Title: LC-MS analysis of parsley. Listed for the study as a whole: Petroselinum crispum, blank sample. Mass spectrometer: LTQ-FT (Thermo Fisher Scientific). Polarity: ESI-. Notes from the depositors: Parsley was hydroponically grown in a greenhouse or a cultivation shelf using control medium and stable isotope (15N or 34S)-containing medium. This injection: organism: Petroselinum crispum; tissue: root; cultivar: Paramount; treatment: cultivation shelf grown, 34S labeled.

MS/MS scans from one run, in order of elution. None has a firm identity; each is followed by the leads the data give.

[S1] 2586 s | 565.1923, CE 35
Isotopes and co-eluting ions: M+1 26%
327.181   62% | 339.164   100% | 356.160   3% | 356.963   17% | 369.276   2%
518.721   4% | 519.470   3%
The ion is C27H33O13-. This scan alone may not settle the call.

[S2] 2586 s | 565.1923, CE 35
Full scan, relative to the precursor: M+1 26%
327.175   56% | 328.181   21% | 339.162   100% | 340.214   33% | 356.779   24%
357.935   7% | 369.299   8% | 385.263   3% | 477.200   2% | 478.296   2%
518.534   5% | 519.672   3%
Ion formula probably C27H33O13-.

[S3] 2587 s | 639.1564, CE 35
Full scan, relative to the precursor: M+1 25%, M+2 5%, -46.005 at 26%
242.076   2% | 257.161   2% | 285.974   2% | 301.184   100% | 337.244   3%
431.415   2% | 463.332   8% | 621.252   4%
Ion formula probably C28H31O17-. This scan alone may not settle the call. Much of the strong signal is not assigned to this ion.

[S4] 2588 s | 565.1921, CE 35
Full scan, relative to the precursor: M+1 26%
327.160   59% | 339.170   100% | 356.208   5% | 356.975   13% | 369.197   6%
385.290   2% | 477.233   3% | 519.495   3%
The ion is C27H33O13-. This scan alone may not settle the call. Much of the strong signal is not assigned to this ion.

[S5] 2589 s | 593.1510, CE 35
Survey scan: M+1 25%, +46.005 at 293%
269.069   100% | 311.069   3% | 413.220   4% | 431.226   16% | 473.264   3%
The ion is C27H29O15-. This scan alone may not settle the call.

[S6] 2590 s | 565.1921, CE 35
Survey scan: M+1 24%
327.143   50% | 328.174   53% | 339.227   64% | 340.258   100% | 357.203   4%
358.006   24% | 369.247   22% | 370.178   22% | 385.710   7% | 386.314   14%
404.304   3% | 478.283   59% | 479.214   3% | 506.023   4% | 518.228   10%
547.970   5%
Ion formula probably C27H33O13-. This scan alone may not settle the call. Much of the strong signal is not assigned to this ion.

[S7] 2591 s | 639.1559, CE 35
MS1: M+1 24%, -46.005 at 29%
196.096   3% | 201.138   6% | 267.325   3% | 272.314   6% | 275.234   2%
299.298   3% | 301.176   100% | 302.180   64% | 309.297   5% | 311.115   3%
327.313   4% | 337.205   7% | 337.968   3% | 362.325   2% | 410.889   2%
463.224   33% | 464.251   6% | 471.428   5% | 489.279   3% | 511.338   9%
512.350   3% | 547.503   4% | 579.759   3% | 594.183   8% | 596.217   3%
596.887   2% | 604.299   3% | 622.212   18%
Ion formula probably C28H31O17-. This scan alone may not settle the call. Much of the strong signal is not assigned to this ion.

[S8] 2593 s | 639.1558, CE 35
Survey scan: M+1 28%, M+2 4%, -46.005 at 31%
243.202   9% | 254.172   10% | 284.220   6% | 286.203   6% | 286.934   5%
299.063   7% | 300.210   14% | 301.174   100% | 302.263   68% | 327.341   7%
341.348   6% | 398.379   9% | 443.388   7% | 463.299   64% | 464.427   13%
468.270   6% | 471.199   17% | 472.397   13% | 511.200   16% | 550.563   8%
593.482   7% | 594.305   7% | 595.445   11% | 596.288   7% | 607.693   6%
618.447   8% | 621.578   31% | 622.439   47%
Ion formula probably C28H31O17-. This scan alone may not settle the call. Much of the strong signal is not assigned to this ion.

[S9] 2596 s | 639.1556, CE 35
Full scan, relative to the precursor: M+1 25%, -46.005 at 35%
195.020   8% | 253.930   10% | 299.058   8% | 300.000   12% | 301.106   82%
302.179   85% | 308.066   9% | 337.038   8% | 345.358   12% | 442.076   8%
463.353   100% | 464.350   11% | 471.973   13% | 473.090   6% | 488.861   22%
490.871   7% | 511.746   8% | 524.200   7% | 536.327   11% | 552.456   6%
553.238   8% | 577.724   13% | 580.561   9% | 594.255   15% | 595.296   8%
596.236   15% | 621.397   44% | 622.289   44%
Ion formula probably C28H31O17-. This scan alone may not settle the call. Much of the strong signal is not assigned to this ion.

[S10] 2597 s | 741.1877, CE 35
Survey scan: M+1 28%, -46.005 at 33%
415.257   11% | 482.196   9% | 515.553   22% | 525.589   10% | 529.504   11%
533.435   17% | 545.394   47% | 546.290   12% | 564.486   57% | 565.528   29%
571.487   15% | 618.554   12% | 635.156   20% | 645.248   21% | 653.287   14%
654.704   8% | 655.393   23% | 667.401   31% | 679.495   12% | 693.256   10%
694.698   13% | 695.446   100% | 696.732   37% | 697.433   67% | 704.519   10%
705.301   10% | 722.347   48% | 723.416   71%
Ion formula probably C32H37O20-. Much of the strong signal is not assigned to this ion.

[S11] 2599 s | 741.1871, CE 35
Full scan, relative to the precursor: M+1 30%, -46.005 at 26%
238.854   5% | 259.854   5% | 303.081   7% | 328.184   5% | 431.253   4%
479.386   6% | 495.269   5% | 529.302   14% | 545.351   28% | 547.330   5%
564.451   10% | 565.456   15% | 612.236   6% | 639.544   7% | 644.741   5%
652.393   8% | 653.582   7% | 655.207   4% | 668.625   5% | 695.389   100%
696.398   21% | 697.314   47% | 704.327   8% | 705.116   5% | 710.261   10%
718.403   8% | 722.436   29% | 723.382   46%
Ion formula probably C32H37O20-. Much of the strong signal is not assigned to this ion.

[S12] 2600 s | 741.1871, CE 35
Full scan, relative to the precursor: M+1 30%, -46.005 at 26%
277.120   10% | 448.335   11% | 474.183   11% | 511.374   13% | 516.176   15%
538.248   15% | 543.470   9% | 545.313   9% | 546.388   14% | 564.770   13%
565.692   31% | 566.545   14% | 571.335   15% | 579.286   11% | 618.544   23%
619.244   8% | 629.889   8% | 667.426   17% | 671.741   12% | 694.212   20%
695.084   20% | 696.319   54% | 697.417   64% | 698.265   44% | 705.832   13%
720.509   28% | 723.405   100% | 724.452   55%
Ion formula probably C32H37O20-. Much of the strong signal is not assigned to this ion.

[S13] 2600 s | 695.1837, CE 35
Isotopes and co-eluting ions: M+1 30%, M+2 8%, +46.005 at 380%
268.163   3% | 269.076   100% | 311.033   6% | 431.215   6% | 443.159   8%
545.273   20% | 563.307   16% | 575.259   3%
Ion formula probably C31H35O18-. This ion alone may not settle the call. Much of the strong signal is not assigned to this ion.

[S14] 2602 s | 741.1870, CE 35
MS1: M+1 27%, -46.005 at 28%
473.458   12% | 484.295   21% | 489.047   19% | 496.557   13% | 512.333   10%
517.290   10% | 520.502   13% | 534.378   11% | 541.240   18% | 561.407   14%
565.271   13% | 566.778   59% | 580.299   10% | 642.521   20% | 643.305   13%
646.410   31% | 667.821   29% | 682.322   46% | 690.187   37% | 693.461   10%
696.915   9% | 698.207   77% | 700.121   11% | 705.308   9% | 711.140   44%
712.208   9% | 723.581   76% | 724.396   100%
Ion formula probably C32H37O20-. Much of the strong signal is not assigned to this ion.

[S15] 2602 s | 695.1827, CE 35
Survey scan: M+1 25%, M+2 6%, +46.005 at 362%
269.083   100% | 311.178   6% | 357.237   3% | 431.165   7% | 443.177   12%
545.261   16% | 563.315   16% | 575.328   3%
Ion formula probably C31H35O18-. This ion alone may not settle the call.

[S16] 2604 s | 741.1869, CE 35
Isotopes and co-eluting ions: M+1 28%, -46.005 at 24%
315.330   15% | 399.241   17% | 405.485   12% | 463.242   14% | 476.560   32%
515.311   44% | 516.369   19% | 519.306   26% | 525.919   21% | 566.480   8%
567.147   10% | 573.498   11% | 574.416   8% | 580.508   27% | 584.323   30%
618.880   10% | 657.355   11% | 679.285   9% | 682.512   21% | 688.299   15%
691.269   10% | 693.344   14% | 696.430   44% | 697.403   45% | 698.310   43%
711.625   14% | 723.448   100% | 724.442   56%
Ion formula probably C32H37O20-. This scan alone may not settle the call. Much of the strong signal is not assigned to this ion.

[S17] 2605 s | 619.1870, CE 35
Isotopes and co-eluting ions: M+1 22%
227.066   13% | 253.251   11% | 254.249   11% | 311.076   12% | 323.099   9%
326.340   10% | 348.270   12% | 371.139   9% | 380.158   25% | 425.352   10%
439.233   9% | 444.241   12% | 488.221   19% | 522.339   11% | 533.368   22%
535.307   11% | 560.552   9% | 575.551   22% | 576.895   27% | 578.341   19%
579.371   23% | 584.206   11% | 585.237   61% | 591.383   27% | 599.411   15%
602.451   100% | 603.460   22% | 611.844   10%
Ion formula probably C26H35O17-. Much of the strong signal is not assigned to this ion.

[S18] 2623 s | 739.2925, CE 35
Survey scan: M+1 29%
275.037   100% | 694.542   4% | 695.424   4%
Ranked ion formulas (unconfirmed): C34H47N2O16- (score 0.44, explains 60%). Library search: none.

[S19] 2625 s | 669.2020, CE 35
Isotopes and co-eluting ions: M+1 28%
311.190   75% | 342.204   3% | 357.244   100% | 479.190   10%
Ranked ion formulas (unconfirmed): C24H38N4O16P- (score 0.34, explains 100%). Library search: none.
